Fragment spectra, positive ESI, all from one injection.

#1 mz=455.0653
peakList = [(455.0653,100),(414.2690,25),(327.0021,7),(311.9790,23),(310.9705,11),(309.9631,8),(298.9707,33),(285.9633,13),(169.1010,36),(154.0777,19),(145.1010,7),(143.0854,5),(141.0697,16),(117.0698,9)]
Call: Fragments with one fitting formula: 169.1010 C13H13+, 145.1010 C11H13+, 143.0854 C11H11+, 141.0697 C11H9+, 117.0698 C9H9+. Formula: undetermined. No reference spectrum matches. RT 356 s.

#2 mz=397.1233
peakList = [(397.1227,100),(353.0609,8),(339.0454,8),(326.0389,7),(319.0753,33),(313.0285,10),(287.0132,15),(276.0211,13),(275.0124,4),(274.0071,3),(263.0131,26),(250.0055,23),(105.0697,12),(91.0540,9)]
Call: Precursor loses C6H6 to 319.0753. Fragments with one fitting formula: 105.0697 C8H9+, 91.0540 C7H7+. Formula: undetermined. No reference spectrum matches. RT 354 s.

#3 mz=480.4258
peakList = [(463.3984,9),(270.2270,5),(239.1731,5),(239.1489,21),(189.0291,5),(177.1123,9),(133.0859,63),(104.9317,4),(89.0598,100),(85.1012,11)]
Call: [M+NH4]+ of C26H54O6; a weak lead is 2-[2-[2-[2-(2-hexadecoxyethoxy)ethoxy]ethoxy]ethoxy]ethanol, CCCCCCCCCCCCCCCCOCCOCCOCCOCCOCCO or something close to it. Likely class: Organooxygen compounds. Estimated probability 0.68. RT 355 s.
Peak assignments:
- 463.3984 C26H55O6+
- 239.1489 C10H23O6+
- 85.1012 C6H13+
Ranked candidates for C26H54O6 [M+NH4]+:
- 0.68 2-[2-[2-[2-(2-hexadecoxyethoxy)ethoxy]ethoxy]ethoxy]ethanol, CCCCCCCCCCCCCCCCOCCOCCOCCOCCOCCO
- 0.32 none of these

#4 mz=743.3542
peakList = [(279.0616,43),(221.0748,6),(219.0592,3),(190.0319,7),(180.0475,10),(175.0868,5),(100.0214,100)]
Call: Formula candidates: C43H55N2O5S2+ 0.41. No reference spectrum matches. RT 361 s.

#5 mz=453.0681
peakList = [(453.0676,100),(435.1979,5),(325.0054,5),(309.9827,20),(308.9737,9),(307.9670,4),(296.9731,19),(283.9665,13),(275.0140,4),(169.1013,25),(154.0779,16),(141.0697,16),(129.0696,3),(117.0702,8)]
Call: Fragments with one fitting formula: 169.1013 C13H13+, 141.0697 C11H9+, 129.0696 C10H9+, 117.0702 C9H9+. Formula candidates: C21H17N4O4S2+ 0.10. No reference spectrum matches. RT 360 s.

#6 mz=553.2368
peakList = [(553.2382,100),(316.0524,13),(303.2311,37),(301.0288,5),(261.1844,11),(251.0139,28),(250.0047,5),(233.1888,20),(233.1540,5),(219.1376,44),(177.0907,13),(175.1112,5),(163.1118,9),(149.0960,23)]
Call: Fragments with one fitting formula: 163.1118 C11H15O+, 149.0960 C10H13O+. Formula: undetermined. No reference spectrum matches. RT 360 s.

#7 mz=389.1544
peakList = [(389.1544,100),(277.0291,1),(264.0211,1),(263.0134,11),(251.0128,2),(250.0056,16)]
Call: Tentative composition C22H27Cl2N2+. Estimated probability 0.83. RT 359 s.
Peak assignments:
- 389.1544 C22H27Cl2N2+ (precursor)
- 277.0291 C14H11Cl2N2+
- 263.0134 C13H9Cl2N2+
- 251.0128 C12H9Cl2N2+
- 250.0056 C12H8Cl2N2+•

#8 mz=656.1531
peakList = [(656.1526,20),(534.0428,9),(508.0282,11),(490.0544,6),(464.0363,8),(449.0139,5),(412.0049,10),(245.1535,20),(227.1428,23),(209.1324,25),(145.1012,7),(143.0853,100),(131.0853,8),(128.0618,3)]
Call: Fragments with one fitting formula: 145.1012 C11H13+, 143.0853 C11H11+, 131.0853 C10H11+. Formula: undetermined. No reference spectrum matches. RT 358 s.

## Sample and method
Organism: Pseudomonas
Mass spectrometer: Q Exactive
Sample: fraction: 18
Study: Fractions Pseudomonas
